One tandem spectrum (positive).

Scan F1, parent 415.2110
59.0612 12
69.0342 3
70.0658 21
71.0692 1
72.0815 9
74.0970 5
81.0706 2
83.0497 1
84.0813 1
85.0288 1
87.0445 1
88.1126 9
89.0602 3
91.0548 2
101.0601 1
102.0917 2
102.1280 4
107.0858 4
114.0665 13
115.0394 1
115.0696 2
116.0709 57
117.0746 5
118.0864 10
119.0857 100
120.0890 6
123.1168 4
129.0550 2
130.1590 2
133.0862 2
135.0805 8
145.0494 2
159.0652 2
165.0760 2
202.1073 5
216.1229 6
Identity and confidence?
[M+NH4]+ of C19H28ClN3O4; a weak lead is CC(C)(C)C(NC(=O)C(CCCc1ccc(Cl)cc1)CC(=O)NO)C(N)=O or something close to it. Confidence 0.58. tR 0.7 min.
Peaks:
  m/z 216.1229 C10H18NO4+
  m/z 202.1073 C9H16NO4+
  m/z 135.0805 C9H11O+
  m/z 119.0857 C9H11+
  m/z 118.0864 C5H12NO2+
  m/z 116.0709 C5H10NO2+
  m/z 114.0665 C4H8N3O+
  m/z 88.1126 C5H14N+
  m/z 74.0970 C4H12N+
  m/z 72.0815 C4H10N+
  m/z 70.0658 C4H8N+
  m/z 59.0612 C2H7N2+
Structure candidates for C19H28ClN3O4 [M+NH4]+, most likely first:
  CC(C)(C)C(NC(=O)C(CCCc1ccc(Cl)cc1)CC(=O)NO)C(N)=O, p=20%
  something else, p=80%

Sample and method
Sample origin: Homo sapiens
Sample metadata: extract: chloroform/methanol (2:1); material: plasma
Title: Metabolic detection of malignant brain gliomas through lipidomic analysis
